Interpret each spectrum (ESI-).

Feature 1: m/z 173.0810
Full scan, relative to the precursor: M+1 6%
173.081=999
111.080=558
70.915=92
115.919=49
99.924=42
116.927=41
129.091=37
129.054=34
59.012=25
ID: Reads as inorganic or metal-containing ion. This scan alone may not settle the call. Confidence 0.78. RT = 1329 s Energy setting: 21.5.

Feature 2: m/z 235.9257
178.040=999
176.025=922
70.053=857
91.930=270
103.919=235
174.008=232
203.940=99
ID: Reads as inorganic or metal-containing ion. This scan alone may not settle the call. Confidence 0.78. The spectrum may be mixed. RT = 1329 s Energy setting: 21.5.

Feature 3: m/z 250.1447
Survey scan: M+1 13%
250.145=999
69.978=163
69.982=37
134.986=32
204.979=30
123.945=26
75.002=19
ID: Reads as inorganic or metal-containing ion. This scan alone may not settle the call. Confidence 0.78. RT = 1329 s Energy setting: 21.5.

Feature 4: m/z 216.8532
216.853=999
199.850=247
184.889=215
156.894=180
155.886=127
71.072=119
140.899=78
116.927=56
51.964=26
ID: Reads as inorganic or metal-containing ion. Confidence 0.80. The spectrum may be mixed. RT = 1329 s Energy setting: 21.5.

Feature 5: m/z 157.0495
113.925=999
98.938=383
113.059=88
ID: Reads as inorganic or metal-containing ion. Confidence 0.80. The spectrum may be mixed. RT = 1329 s Energy setting: 21.5.

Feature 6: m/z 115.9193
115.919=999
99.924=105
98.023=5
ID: Reads as inorganic or metal-containing ion. Confidence 0.80. RT = 1330 s Energy setting: 21.5.

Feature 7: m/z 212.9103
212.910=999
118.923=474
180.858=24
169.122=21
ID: Reads as inorganic or metal-containing ion. Confidence 0.80. RT = 1330 s Energy setting: 21.5.

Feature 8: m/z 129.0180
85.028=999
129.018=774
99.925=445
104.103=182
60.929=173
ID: Reads as inorganic or metal-containing ion. This scan alone may not settle the call. Confidence 0.78. The spectrum may be mixed. RT = 1330 s Energy setting: 21.5.

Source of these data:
Source: Solanum lycopersicum
Instrument: Thermo Q Exactive Plus Orbitrap
Run details: treatment: control (no waterlogging); strain: Moneymaker; method: C30 reversed phase, negative mode; extract: isopropanol/chloroform/methanol lipid extraction; material: roots; chromatography: Reversed phase; Thermo Accucore C30 (150 x 2.1mm,2.6um)
Study: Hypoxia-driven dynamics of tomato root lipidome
